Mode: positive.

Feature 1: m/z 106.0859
Intense (above 50% of base peak):
106.0859 [precursor]
Moderate (10-50%):
89.0833 88.0755 [C4H10NO+]
Best ion formula, uncertain: C4H12NO2+. Possibly formed in the source. Confidence 0.90. tR 0.3 min.

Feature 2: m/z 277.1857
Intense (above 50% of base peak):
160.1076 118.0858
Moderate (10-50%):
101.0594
Formula candidates: C11H25N4O4+ 0.67. The first would be C11H24N4O4 as [M+H]+. Under C11H25N4O4+: main product ions: 160.1076 C6H14N3O2+, 118.0858 C5H12NO2+, 101.0594 C5H9O2+. tR 0.3 min.

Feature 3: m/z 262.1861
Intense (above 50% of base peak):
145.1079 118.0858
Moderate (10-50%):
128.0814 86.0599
Formula candidates: C10H24N5O3+ 0.49. By mass alone: 145.1079 C5H13N4O+, 128.0814 C5H10N3O+. tR 0.4 min.

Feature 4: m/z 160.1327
Intense (above 50% of base peak):
101.0593 [C5H9O2+] 86.0962 [C5H12N+]
Moderate (10-50%):
160.1324 [precursor]
Faint (below 10%):
143.0809 142.0858 128.0812 118.0857 [C5H12NO2+] 100.0754 86.0598 [C4H8NO+]
Ion formula C8H18NO2+; adduct and structure open. A better scan would help confirm this. Confidence 0.97. tR 0.4 min.

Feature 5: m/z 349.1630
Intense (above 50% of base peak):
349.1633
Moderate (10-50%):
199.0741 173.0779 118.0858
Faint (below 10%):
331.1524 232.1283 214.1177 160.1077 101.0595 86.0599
Mass differences fit H2O to 331.1524. By mass alone: 118.0858 C5H12NO2+. tR 0.5 min.

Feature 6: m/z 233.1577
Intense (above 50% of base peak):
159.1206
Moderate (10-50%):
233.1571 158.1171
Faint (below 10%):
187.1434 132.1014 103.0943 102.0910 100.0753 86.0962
No annotation. tR 0.6 min.

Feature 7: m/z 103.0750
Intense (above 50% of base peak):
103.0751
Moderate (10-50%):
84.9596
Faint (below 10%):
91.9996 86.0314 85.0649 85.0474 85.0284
Best ion formula, uncertain: C5H11O2+. Possibly formed in the source. tR 0.7 min.

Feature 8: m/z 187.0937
Intense (above 50% of base peak):
187.0937 [precursor] 97.0645 [C6H9O+]
Moderate (10-50%):
125.0593
Faint (below 10%):
169.0854 159.1011 141.0906 123.0800 115.0750 [C6H11O2+] 95.0853 [C7H11+] 81.0698 [C6H9+]
Tentatively Triethylene glycol monomethyl ether, COCCOCCOCCO (C7H16O4, [M+Na]+). Another ion of the same compound would help confirm this. Confidence 0.59. tR 0.7 min.

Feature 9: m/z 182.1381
Intense (above 50% of base peak):
103.0751 [C5H11O2+ (*CCOCCOC)]
Moderate (10-50%):
165.1117 [C7H17O4+] 133.0855 [C6H13O3+] 89.0595 [C4H9O2+]
Faint (below 10%):
165.0540 136.0754 123.0436 77.0597
[M+NH4]+ of C7H16O4, probably Triethylene glycol monomethyl ether, COCCOCCOCCO. Confidence 0.80. tR 0.8 min.
Possible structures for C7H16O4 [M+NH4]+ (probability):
- Triethylene glycol monomethyl ether, COCCOCCOCCO: 80%
- other: 20%

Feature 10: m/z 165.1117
Intense (above 50% of base peak):
103.0751 [C5H11O2+]
Moderate (10-50%):
101.0595 [C5H9O2+] 89.0595 [C4H9O2+]
Faint (below 10%):
133.0855 [C6H13O3+] 133.0314 108.0440
Ion formula C7H17O4+; adduct and structure open. Likely class: Organooxygen compounds. A better scan would help confirm this. Confidence 0.97. tR 0.8 min.

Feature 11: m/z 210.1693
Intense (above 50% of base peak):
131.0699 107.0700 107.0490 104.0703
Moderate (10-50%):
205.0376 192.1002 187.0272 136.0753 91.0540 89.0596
Ion formula C9H24NO4+; adduct and structure open. A better scan would help confirm this. tR 0.8 min.

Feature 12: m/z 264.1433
Intense (above 50% of base peak):
229.1062 [C11H17O5+] 229.0709 167.0698 [C9H11O3+] 120.0805 97.0645 [C6H9O+]
Moderate (10-50%):
211.0956 [C11H15O4+] 201.0755 [C9H13O5+] 139.0749 [C8H11O2+] 98.0679 96.9950
Best ion formula, uncertain: C11H22NO6+. Confidence 0.79. tR 0.9 min.

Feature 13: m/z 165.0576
Intense (above 50% of base peak):
101.0595 [C5H9O2+]
Moderate (10-50%):
165.0574 [precursor] 133.0314 [C5H9O2S+] 103.0751 [C5H11O2+] 102.0672
Faint (below 10%):
105.0366 [C4H9OS+] 89.0595 [C4H9O2+]
Likely formula C6H12O3S ([M+H]+, ion C6H13O3S+). A better scan would help confirm this. Confidence 0.86. tR 1.0 min.
Possible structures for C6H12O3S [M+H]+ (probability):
- methyl 4-methylsulfinylbutanoate, COC(=O)CCCS(C)=O: 30%
- other: 70%

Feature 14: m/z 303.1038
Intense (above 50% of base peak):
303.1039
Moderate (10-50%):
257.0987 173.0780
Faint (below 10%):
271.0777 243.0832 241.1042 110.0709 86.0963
Formula candidates: C9H15N6O6+ 0.29. Mass differences fit CH4O to 271.0777, CH2O2 to 257.0987, C2H4O2 to 243.0832. By mass alone: 110.0709 C5H8N3+, 86.0963 C5H12N+. tR 1.0 min.

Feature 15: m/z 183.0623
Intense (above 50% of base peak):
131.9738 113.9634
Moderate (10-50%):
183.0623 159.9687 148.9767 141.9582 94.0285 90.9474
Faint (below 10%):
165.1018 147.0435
Best ion formula, uncertain: C7H12NaO4+. Some main peaks are unassigned, so the spectrum may be mixed. tR 1.1 min.

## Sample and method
Organism or sample type: Homo sapiens
Mass spectrometer: Q Exactive
Clinical group: no disease reported
Extract: methanol-water (1:1)
Material: tooth powder
Method: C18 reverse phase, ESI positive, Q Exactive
Data set: phase2 1000 teeth
